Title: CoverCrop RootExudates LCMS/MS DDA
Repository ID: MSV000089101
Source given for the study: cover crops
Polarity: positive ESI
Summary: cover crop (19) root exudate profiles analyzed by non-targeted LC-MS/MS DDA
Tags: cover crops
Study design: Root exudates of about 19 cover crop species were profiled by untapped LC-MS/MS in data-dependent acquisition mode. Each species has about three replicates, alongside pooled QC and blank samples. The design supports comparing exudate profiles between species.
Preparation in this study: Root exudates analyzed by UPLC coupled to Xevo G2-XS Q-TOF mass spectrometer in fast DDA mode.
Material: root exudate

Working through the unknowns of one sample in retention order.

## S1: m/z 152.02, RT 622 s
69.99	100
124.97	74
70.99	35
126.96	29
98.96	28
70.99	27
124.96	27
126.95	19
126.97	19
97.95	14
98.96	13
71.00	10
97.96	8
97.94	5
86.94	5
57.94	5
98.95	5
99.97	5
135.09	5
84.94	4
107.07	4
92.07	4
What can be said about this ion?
Likely inorganic or metal-containing ion. Estimated probability 0.80.

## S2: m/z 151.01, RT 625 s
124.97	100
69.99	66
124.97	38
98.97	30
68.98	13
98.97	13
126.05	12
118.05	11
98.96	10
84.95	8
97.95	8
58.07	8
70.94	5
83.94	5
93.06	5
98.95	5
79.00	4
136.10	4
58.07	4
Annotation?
Likely inorganic or metal-containing ion. This scan alone may not settle the call. Estimated probability 0.71.

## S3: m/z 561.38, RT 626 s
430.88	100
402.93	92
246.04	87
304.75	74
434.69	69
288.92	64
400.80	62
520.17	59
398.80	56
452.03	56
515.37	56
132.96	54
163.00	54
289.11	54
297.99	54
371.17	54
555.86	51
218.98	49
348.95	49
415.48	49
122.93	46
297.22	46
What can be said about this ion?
Best ion formula, uncertain: C31H54NaO7+. This ion alone may not settle the call.

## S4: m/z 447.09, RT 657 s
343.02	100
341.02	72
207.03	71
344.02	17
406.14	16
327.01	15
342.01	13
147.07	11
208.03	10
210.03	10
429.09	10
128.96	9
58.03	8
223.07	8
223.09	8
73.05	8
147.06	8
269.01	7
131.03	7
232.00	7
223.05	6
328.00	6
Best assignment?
Likely siloxane background ion. This scan alone may not settle the call. Estimated probability 0.93.

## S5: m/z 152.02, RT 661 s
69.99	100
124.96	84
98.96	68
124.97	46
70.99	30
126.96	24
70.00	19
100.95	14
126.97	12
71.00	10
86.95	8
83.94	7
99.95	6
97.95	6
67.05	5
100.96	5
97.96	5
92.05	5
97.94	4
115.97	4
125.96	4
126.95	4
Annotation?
Likely inorganic or metal-containing ion. Estimated probability 0.80.

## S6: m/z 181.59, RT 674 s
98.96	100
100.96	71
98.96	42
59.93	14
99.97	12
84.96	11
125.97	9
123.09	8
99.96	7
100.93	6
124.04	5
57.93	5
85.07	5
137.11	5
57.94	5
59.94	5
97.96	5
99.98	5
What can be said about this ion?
Likely inorganic or metal-containing ion. Estimated probability 0.80.

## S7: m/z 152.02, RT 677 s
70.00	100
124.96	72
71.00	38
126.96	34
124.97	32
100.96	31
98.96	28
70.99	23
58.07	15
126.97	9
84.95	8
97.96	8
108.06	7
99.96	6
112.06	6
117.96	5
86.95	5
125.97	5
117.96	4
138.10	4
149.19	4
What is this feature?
Likely inorganic or metal-containing ion. Estimated probability 0.80.

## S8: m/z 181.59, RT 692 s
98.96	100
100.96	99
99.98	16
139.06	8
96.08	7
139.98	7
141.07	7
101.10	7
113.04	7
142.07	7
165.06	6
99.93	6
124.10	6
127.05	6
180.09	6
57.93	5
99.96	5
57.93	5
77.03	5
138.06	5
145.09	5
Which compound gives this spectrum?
Likely inorganic or metal-containing ion. Estimated probability 0.80.

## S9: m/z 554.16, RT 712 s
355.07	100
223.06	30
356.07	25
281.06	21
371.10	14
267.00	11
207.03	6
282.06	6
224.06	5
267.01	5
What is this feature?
Likely siloxane background ion. Estimated probability 0.95.

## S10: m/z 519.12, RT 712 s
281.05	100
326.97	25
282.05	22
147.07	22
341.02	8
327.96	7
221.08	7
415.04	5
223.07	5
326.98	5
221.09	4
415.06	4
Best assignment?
Likely siloxane background ion. Estimated probability 0.95.

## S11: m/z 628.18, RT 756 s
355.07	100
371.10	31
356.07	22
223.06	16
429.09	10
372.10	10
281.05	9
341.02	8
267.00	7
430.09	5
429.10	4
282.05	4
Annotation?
Likely siloxane background ion. Estimated probability 0.95.

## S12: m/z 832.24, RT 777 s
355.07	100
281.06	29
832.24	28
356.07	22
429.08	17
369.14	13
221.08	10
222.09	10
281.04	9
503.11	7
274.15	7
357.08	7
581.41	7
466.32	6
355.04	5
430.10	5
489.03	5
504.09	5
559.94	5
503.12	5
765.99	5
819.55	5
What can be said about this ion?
Likely siloxane background ion. This scan alone may not settle the call. Estimated probability 0.93.

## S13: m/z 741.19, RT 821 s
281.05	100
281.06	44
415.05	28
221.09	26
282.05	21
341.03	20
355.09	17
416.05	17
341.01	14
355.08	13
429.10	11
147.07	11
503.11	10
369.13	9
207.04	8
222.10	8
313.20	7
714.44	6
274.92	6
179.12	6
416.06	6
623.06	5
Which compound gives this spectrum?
Likely siloxane background ion. This scan alone may not settle the call. Estimated probability 0.93.

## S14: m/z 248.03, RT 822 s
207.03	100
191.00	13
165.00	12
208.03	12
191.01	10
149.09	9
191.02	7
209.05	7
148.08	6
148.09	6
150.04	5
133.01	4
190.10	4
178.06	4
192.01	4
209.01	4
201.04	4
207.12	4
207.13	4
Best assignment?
Likely siloxane background ion. Estimated probability 0.95.

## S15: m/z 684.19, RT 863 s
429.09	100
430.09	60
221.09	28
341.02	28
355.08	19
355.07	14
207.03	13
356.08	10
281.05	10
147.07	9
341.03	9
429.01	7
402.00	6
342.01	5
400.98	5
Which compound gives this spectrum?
Likely siloxane background ion. Estimated probability 0.95.

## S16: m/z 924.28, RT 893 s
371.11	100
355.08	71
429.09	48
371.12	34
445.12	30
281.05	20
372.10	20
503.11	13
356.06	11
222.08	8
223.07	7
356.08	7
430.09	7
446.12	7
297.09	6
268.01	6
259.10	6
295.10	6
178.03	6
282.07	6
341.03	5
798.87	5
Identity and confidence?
Likely siloxane background ion. This scan alone may not settle the call. Estimated probability 0.90.

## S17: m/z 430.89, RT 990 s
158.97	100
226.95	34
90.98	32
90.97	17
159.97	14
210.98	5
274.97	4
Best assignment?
Probably not a sample metabolite as such: salt cluster ion, C3H6O11S2F3Na4+. Estimated probability 0.92.

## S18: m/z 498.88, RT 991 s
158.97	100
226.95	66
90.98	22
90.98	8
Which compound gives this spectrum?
Likely inorganic or metal-containing ion. Estimated probability 0.80.

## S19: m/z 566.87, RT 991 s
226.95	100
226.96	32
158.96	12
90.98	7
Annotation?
Likely inorganic or metal-containing ion. Estimated probability 0.80.

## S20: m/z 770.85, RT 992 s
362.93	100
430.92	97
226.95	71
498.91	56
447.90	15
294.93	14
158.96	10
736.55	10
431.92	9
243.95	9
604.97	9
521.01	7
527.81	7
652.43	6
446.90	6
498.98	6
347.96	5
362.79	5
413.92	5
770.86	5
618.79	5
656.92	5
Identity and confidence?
Probably not a sample metabolite as such: salt cluster ion, C11H7O18F6Na10+. This scan alone may not settle the call. Estimated probability 0.88.

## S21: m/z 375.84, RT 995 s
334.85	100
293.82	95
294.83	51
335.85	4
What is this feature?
Likely inorganic or metal-containing ion. Estimated probability 0.80.

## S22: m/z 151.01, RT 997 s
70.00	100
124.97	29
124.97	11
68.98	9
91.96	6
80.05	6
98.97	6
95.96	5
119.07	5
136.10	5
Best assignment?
Likely inorganic or metal-containing ion. This scan alone may not settle the call. Estimated probability 0.78.
